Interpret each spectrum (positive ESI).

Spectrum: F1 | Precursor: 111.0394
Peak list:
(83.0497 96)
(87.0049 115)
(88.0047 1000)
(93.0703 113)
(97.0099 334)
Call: Formula: undetermined. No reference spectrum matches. Eluted at 3.2 min.

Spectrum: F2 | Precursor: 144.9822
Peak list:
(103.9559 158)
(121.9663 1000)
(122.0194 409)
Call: Reads as inorganic or metal-containing ion. (p = 0.80). Eluted at 3.2 min.

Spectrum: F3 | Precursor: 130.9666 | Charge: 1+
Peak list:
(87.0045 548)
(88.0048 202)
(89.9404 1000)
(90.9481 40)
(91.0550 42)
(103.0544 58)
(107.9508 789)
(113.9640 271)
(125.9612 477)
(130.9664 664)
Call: Reads as inorganic or metal-containing ion. (p = 0.80). Eluted at 3.2 min.

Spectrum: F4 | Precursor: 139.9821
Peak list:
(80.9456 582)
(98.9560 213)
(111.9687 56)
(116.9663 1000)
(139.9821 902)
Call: Reads as inorganic or metal-containing ion. (p = 0.80). Eluted at 3.2 min.

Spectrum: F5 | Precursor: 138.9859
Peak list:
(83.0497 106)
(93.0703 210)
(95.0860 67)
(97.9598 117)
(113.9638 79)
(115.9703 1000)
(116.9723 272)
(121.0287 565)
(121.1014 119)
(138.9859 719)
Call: Formula: undetermined. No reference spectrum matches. Eluted at 3.3 min.

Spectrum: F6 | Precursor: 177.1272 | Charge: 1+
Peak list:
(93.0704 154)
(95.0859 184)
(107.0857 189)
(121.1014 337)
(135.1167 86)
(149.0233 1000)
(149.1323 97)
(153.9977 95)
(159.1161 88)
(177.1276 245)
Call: The ion is C12H17O+. Eluted at 3.3 min.

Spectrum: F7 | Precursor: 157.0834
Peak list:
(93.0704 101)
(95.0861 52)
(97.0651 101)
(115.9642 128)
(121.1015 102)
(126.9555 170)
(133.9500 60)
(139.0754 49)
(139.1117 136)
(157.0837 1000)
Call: Formula: undetermined. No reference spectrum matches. Eluted at 3.3 min.

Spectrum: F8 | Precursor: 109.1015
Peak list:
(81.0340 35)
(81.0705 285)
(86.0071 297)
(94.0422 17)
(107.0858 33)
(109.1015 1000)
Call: Ion formula probably C8H13+. Eluted at 3.3 min.

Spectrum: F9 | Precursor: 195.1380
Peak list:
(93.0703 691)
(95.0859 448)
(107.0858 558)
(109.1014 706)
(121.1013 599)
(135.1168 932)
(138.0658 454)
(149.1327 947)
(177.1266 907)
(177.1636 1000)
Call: The ion is C12H19O2+. (p = 1.00). Eluted at 3.3 min.
Peak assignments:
- 93.0703 C7H9+
- 95.0859 C7H11+
- 107.0858 C8H11+
- 109.1014 C8H13+
- 121.1013 C9H13+
- 135.1168 C10H15+
- 149.1327 C11H17+

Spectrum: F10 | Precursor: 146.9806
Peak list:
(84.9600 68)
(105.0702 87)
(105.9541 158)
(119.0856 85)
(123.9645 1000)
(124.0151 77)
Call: Formula: undetermined. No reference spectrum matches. Eluted at 3.3 min.

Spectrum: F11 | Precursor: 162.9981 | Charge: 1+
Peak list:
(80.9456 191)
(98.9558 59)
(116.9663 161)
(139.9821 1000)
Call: Reads as inorganic or metal-containing ion. (p = 0.80). Eluted at 3.3 min.

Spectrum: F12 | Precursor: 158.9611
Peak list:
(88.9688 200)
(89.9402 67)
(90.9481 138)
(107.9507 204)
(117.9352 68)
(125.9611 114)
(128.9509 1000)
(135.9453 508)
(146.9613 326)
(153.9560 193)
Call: Reads as inorganic or metal-containing ion. (p = 0.80). Eluted at 3.3 min.

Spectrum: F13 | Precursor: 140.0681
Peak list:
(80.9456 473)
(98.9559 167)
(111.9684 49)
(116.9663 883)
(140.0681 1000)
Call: Reads as inorganic or metal-containing ion. (p = 0.80). Eluted at 3.3 min.

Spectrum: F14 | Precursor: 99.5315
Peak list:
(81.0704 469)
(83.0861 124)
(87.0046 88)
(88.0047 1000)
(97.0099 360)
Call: Formula: undetermined. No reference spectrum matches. Eluted at 3.3 min.

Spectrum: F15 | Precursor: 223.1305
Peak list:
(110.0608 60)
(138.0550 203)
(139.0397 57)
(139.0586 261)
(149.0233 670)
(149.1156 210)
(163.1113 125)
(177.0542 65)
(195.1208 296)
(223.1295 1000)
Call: Formula: undetermined. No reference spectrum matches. Eluted at 3.3 min.

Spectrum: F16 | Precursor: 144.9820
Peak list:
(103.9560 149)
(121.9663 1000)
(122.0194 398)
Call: Reads as inorganic or metal-containing ion. (p = 0.80). Eluted at 3.3 min.

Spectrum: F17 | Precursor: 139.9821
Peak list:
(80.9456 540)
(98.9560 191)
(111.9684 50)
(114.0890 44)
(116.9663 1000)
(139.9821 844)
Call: Reads as inorganic or metal-containing ion. (p = 0.80). Eluted at 3.4 min.

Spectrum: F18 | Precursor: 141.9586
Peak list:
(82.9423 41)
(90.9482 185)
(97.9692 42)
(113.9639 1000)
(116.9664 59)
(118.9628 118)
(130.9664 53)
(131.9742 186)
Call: Reads as inorganic or metal-containing ion. (p = 0.80). Eluted at 3.4 min.

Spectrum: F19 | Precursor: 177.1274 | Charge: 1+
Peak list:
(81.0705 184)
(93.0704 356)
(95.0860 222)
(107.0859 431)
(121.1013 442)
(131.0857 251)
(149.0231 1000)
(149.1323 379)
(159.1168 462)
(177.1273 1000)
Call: The ion is C12H17O+. (p = 1.00). Eluted at 3.4 min.
Peak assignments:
- 81.0705 C6H9+
- 93.0704 C7H9+
- 95.0860 C7H11+
- 107.0859 C8H11+
- 121.1013 C9H13+
- 131.0857 C10H11+
- 149.1323 C11H17+
- 159.1168 C12H15+
- 177.1273 precursor

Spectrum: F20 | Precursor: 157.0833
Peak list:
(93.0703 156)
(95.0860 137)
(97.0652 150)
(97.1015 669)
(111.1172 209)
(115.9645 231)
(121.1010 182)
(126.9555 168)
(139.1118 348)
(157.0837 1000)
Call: Formula: undetermined. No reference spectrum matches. Eluted at 3.4 min.

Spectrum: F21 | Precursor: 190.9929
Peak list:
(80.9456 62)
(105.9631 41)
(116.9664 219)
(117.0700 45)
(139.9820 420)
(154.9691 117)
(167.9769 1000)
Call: Reads as inorganic or metal-containing ion. (p = 0.80). Eluted at 3.4 min.

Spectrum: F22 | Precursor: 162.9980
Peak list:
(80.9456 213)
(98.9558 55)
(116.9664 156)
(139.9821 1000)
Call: Reads as inorganic or metal-containing ion. (p = 0.80). Eluted at 3.4 min.

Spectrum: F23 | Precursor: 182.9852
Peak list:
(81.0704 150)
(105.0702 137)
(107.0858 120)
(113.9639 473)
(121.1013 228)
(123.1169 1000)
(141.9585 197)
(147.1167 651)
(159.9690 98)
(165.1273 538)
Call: Reads as inorganic or metal-containing ion. A better scan would help confirm this. (p = 0.78). Eluted at 3.4 min.

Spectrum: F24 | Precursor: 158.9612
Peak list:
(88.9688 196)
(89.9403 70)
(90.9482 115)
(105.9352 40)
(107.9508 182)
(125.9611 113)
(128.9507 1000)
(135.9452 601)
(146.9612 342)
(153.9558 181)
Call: Reads as inorganic or metal-containing ion. (p = 0.80). Eluted at 3.4 min.

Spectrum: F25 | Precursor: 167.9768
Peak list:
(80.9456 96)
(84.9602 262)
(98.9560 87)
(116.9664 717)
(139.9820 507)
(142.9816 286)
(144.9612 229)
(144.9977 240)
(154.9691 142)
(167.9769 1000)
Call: Reads as inorganic or metal-containing ion. (p = 0.80). Eluted at 3.4 min.

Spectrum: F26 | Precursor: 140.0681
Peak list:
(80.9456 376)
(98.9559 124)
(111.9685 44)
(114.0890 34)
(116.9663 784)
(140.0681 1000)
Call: Reads as inorganic or metal-containing ion. (p = 0.80). Eluted at 3.4 min.

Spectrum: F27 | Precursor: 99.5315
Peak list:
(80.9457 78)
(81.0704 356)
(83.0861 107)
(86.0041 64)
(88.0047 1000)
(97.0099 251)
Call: Formula: undetermined. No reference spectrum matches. Eluted at 3.4 min.

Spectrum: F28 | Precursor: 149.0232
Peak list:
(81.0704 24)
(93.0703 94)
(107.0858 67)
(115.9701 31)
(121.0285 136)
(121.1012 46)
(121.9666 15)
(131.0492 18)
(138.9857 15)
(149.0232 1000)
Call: The ion is C8H5O3+. Eluted at 3.4 min.

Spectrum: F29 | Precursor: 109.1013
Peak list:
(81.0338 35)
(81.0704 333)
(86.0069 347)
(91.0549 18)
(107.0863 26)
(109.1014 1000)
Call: Ion formula probably C8H13+. Eluted at 3.4 min.

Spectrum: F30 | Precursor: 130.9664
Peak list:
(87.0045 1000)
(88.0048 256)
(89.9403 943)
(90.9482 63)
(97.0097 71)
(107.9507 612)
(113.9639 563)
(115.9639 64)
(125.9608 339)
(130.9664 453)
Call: Reads as inorganic or metal-containing ion. (p = 0.80). Eluted at 3.4 min.

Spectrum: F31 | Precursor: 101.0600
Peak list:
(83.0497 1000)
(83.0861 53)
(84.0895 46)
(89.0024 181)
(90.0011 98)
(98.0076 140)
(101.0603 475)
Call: Ion C5H9O2+, likely [M+H]+ of C5H8O2; structure open. (p = 0.87). Eluted at 3.4 min.
Peak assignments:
- 83.0497 C5H7O+
- 101.0603 precursor
Structure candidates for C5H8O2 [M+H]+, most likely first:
- 0.14 Glutaraldehyde, O=CCCCC=O
- 0.03 3,3-Dimethylacrylic acid, CC(C)=CC(=O)O
- 0.83 none of these

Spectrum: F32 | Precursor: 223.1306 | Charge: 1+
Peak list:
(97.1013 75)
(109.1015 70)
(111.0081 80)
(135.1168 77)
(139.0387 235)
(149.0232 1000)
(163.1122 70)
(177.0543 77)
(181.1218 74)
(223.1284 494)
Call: Small ions: 109.1015 C8H13+, 97.1013 C7H13+. Formula: undetermined. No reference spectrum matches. Eluted at 3.4 min.

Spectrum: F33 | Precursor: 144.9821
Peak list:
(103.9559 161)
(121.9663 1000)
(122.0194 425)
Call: Reads as inorganic or metal-containing ion. (p = 0.80). Eluted at 3.4 min.

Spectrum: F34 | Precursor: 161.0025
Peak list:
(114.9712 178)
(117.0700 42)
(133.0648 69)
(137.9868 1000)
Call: Reads as inorganic or metal-containing ion. (p = 0.80). Eluted at 3.4 min.

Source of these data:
Organism: Streptomyces albus
Mass spectrometer: Q Exactive
Preparation in this study: Grown on ISP2 agar 6 days; extracted with butanol or methanol; Q Exactive LC-MS/MS.
Strain: J1074
Time: 6 days
Medium: ISP2 agar
Study: Streptomyces albus J1074
